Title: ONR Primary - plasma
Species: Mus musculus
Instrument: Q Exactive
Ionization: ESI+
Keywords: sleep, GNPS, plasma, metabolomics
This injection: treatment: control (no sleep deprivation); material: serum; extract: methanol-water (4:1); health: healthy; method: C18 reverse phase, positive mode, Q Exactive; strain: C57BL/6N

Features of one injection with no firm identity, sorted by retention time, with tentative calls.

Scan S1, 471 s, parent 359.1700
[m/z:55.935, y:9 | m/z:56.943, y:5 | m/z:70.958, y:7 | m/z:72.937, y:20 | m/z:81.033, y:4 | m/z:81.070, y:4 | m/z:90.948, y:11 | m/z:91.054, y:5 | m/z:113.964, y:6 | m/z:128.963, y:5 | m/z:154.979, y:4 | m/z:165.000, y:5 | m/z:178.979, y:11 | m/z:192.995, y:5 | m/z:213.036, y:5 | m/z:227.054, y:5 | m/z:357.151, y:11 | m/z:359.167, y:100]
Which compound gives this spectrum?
Probably not a sample metabolite as such: iron adduct ion, FeC17H35O2S+.

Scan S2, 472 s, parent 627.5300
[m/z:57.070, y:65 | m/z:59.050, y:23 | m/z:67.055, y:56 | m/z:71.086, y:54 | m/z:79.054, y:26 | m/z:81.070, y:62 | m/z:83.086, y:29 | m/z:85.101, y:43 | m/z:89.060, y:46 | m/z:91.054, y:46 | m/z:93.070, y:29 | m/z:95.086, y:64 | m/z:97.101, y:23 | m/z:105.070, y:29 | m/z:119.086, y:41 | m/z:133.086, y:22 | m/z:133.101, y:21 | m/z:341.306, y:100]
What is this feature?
Tentative composition C36H71N2O6+. The call may need more than this one scan.

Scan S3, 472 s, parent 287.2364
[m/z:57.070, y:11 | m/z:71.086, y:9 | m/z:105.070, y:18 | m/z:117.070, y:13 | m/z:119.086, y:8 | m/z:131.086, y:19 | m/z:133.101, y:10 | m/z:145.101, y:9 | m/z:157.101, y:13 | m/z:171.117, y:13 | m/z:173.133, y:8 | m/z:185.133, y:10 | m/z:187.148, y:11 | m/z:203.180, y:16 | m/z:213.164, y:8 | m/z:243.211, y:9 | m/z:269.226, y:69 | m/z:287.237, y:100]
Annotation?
Losses from the precursor: H2O to 269.226. Main product ions: 269.226 C20H29+, 131.086 C10H11+. Ion C20H31O+, likely [M+H-H2O]+ of C20H32O2; structure open.

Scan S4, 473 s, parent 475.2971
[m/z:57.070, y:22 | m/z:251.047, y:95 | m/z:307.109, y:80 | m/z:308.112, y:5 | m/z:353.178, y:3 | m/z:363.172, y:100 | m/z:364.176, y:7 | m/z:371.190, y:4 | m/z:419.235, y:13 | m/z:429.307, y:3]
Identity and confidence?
Losses from the precursor: C4H8 to 419.235. Ion C28H44O4P+, likely [M+H]+ of C28H43O4P; structure open. Likely class: Organic phosphoric acids and derivatives.
Ranked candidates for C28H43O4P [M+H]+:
  bis(2,4-ditert-butylphenyl) hydrogen phosphate, CC(C)(C)c1ccc(OP(=O)(O)Oc2ccc(C(C)(C)C)cc2C(C)(C)C)c(C(C)(C)C)c1: 30%
  bis(2,6-ditert-butylphenyl) hydrogen phosphate, CC(C)(C)c1cccc(C(C)(C)C)c1OP(=O)(O)Oc1c(C(C)(C)C)cccc1C(C)(C)C: 7%
  CC(C)(C)CC(C)(C)c1ccc(OP(=O)(O)Oc2ccc(C(C)(C)CC(C)(C)C)cc2)cc1: 4%
  bis(3,5-ditert-butylphenyl) hydrogen phosphate, CC(C)(C)c1cc(OP(=O)(O)Oc2cc(C(C)(C)C)cc(C(C)(C)C)c2)cc(C(C)(C)C)c1: 3%
  other: 56%

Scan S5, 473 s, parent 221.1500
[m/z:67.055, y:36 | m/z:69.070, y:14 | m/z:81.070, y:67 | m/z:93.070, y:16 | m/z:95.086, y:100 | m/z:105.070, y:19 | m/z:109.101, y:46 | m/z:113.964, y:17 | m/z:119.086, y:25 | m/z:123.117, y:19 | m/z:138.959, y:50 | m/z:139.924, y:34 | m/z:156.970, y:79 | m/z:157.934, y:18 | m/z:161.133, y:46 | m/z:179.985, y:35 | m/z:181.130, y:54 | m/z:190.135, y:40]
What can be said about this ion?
Fragments with one fitting formula: 123.117 C9H15+, 109.101 C8H13+, 95.086 C7H11+, 81.070 C6H9+, 67.055 C5H7+. No confident formula. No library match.

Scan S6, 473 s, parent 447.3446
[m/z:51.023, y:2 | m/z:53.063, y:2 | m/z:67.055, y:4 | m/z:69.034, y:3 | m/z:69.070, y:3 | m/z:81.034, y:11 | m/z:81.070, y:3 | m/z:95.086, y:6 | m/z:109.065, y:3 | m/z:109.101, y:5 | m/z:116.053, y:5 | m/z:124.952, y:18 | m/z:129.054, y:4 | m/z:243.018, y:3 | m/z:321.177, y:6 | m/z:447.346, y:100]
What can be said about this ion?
Fragments with one fitting formula: 129.054 C6H9O3+, 109.101 C8H13+, 95.086 C7H11+, 81.034 C5H5O+, 67.055 C5H7+. No confident formula. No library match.

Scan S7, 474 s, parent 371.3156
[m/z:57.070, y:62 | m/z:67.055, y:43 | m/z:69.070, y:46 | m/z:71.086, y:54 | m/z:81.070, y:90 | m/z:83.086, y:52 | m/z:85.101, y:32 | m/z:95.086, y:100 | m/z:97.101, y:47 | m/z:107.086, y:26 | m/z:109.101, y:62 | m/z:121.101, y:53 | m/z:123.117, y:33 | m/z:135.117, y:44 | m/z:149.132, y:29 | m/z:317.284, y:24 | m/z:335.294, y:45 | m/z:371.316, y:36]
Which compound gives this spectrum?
Losses from the precursor: 2 H2O to 335.294, 3 H2O to 317.284. Likely Docosanedioate, O=C(O)CCCCCCCCCCCCCCCCCCCCC(=O)O or a close isomer (C22H42O4, [M+H]+). Likely class: Fatty Acyls.
Ranked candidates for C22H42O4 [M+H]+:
  Docosanedioate, O=C(O)CCCCCCCCCCCCCCCCCCCCC(=O)O: 70%
  other: 30%

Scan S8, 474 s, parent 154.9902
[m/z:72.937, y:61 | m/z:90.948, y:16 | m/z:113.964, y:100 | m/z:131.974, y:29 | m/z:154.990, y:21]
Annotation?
Likely inorganic or metal-containing ion.

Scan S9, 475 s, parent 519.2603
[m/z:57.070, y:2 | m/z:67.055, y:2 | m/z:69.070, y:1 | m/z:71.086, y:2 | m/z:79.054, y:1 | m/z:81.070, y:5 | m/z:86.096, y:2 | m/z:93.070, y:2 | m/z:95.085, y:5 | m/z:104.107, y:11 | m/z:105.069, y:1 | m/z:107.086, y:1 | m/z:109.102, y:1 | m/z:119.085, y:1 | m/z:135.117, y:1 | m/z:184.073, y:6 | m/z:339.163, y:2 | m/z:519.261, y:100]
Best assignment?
Fragments with one fitting formula: 104.107 C5H14NO+, 95.085 C7H11+, 93.070 C7H9+, 81.070 C6H9+, 67.055 C5H7+. Often a marker: 104.107 (choline); isomers are possible. No confident formula. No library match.

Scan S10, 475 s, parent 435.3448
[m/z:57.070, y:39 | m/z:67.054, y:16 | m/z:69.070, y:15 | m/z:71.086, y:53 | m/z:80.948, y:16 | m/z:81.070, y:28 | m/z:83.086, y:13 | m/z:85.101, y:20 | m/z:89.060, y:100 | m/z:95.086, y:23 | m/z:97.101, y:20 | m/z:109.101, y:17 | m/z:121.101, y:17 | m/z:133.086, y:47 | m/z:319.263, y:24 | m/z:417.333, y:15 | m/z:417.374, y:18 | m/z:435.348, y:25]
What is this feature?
Tentative composition C27H47O4+.

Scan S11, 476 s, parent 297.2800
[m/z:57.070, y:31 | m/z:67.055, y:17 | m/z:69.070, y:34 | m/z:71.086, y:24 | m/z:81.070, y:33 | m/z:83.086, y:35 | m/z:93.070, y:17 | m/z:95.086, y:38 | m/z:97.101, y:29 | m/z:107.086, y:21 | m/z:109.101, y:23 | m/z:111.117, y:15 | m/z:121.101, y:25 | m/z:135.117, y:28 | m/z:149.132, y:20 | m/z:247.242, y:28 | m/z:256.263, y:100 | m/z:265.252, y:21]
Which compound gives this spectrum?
Fragment formulas: 95.086 C7H11+, 83.086 C6H11+, 69.070 C5H9+. Ion formula C19H37O2+; adduct and structure open. Likely class: Fatty Acyls.

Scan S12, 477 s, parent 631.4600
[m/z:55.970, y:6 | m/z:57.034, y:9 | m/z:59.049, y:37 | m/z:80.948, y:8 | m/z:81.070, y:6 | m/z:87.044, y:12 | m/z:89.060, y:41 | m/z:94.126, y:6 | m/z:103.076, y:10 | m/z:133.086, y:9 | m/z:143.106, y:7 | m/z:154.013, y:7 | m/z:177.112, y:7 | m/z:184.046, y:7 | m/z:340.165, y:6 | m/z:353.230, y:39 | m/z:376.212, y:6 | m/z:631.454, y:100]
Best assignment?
Fragments with one fitting formula: 103.076 C5H11O2+, 89.060 C4H9O2+, 87.044 C4H7O2+, 59.049 C3H7O+, 57.034 C3H5O+. Often a marker: 89.060 (polyethylene glycol unit); isomers are possible. No confident formula. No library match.

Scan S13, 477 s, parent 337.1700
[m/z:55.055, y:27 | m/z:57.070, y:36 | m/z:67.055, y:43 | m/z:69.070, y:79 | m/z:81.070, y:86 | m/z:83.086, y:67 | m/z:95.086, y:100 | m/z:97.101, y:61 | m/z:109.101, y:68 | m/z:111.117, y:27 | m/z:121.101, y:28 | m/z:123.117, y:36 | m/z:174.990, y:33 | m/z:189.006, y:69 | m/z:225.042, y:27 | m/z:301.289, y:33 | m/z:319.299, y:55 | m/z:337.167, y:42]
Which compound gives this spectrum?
Fragments with one fitting formula: 109.101 C8H13+, 95.086 C7H11+, 83.086 C6H11+, 81.070 C6H9+, 69.070 C5H9+. No confident formula. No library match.

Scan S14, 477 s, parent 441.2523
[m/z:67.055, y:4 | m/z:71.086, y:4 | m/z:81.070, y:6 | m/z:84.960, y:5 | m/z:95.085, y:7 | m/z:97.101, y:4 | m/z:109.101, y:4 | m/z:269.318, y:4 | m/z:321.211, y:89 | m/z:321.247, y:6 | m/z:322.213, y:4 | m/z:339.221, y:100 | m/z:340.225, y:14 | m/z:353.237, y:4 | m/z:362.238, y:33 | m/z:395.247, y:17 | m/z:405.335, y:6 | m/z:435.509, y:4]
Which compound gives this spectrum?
Losses from the precursor: CH2O2 to 395.247. Fragments with one fitting formula: 95.085 C7H11+, 81.070 C6H9+. Ranked ion formulas (unconfirmed): C21H37N4O4S+ (84% of fragment height). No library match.

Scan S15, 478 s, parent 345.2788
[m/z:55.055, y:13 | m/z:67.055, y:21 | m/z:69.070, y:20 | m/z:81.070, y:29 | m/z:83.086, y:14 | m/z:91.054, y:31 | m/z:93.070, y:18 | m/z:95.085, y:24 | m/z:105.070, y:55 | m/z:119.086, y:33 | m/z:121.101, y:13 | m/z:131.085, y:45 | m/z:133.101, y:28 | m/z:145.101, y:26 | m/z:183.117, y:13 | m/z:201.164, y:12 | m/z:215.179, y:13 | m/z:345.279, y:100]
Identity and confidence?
Fragments: 131.085 C10H11+, 119.086 C9H11+, 105.070 C8H9+, 91.054 C7H7+. A weak lead: FA 22:4;O methyl ester, C23H38O3, [M+H-H2O]+.

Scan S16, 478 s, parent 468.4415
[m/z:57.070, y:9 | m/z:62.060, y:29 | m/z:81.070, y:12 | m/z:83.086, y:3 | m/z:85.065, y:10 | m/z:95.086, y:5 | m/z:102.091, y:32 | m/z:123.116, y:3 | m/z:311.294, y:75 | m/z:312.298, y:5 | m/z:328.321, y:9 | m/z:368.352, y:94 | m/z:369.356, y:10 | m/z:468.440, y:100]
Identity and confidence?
Likely CCCCCCCCCCCCCCCCCC(=O)OCCN1C(C)(C)CC(O)CC1(C)C or a close isomer (C29H57NO3, [M+H]+). Likely class: Fatty Acyls.
Ranked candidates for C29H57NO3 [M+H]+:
  CCCCCCCCCCCCCCCCCC(=O)OCCN1C(C)(C)CC(O)CC1(C)C: 71%
  other: 29%

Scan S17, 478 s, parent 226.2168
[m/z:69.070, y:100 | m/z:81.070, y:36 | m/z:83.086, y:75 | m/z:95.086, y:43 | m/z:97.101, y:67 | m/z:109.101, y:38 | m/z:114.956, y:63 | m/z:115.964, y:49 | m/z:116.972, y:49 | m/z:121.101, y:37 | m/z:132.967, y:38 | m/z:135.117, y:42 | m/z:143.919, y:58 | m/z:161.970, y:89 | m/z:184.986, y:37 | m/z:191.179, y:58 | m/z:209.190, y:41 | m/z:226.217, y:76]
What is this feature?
Losses from the precursor: NH3 to 209.190, H2O + NH3 to 191.179. Fragment formulas: 97.101 C7H13+, 83.086 C6H11+, 69.070 C5H9+. Tentative composition C14H28NO+.

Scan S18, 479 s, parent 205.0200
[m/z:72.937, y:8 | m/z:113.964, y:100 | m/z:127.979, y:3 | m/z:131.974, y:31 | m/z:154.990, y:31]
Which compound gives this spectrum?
Likely inorganic or metal-containing ion.

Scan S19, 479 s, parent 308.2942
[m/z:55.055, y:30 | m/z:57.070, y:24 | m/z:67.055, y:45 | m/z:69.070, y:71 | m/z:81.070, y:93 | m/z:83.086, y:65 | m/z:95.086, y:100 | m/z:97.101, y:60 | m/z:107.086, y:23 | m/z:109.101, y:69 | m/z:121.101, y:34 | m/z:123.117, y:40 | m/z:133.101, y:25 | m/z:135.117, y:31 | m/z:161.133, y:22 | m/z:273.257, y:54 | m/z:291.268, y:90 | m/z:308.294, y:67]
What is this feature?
Losses from the precursor: NH3 to 291.268, H2O + NH3 to 273.257. Ion C20H38NO+, likely [M+H]+ of C20H37NO; structure open.

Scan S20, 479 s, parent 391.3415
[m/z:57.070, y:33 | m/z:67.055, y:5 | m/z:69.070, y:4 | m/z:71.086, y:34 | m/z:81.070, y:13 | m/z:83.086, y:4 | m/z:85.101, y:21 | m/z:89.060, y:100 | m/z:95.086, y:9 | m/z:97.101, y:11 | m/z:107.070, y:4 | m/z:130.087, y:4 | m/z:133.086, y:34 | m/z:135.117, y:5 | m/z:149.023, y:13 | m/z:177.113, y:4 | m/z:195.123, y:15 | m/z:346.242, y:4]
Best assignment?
[M+H]+ of C22H46O5; a weak lead is 2-[2-[2-(2-tetradecoxyethoxy)ethoxy]ethoxy]ethanol, CCCCCCCCCCCCCCOCCOCCOCCOCCO or something close to it. Likely class: Organooxygen compounds.
Ranked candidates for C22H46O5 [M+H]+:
  2-[2-[2-(2-tetradecoxyethoxy)ethoxy]ethoxy]ethanol, CCCCCCCCCCCCCCOCCOCCOCCOCCO: 63%
  other: 37%

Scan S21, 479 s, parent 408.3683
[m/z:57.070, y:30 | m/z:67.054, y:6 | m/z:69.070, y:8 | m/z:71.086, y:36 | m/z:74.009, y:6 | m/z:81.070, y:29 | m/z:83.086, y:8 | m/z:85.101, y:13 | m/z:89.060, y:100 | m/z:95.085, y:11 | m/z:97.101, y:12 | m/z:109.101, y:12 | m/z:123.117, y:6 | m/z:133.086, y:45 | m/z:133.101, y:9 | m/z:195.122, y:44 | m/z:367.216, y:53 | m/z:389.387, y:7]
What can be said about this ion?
Ion C22H50NO5+, likely [M+NH4]+ of C22H46O5; structure open. Likely class: Organooxygen compounds.
Ranked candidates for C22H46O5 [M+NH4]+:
  2-[2-[2-(2-tetradecoxyethoxy)ethoxy]ethoxy]ethanol, CCCCCCCCCCCCCCOCCOCCOCCOCCO: 53%
  other: 47%

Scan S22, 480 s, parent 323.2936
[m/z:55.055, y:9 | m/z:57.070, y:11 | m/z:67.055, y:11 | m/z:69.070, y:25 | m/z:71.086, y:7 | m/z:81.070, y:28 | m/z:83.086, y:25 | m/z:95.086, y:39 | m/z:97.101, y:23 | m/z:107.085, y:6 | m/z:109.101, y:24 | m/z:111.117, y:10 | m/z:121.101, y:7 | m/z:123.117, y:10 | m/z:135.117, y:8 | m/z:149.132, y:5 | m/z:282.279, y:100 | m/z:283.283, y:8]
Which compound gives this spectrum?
Tentative composition C21H39O2+.

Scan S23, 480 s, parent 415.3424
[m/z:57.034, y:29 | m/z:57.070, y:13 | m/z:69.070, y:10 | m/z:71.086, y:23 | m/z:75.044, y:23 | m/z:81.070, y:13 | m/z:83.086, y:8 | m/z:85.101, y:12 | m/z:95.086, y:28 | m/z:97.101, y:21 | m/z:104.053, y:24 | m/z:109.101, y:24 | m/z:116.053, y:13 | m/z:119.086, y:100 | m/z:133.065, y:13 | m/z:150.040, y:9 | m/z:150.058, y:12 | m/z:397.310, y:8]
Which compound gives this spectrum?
Ion C24H47O5+, likely [M+H]+ of C24H46O5; structure open. Likely class: Glycerolipids. This scan alone may not settle the call.
Ranked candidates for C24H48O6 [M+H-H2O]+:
  3-(2,3-Dihydroxypropoxy)-2-hydroxypropyl stearate, CCCCCCCCCCCCCCCCCC(=O)OCC(O)COCC(O)CO: 9%
  [2-(2,3-dihydroxypropoxy)-3-hydroxypropyl] octadecanoate, CCCCCCCCCCCCCCCCCC(=O)OCC(CO)OCC(O)CO: 3%
  other: 88%

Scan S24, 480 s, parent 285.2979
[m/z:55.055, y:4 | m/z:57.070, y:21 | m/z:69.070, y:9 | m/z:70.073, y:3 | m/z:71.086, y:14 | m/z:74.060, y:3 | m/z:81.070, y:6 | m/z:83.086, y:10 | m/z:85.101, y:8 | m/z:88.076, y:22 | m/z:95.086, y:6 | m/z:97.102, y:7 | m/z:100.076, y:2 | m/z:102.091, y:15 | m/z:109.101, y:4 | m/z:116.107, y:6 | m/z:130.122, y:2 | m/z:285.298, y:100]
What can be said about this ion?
Fragments with one fitting formula: 85.101 C6H13+, 83.086 C6H11+, 71.086 C5H11+, 69.070 C5H9+, 57.070 C4H9+. No confident formula. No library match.

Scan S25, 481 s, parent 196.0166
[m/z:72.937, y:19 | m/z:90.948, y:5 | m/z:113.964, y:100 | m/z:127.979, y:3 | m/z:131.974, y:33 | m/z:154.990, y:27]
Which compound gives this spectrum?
Likely inorganic or metal-containing ion.
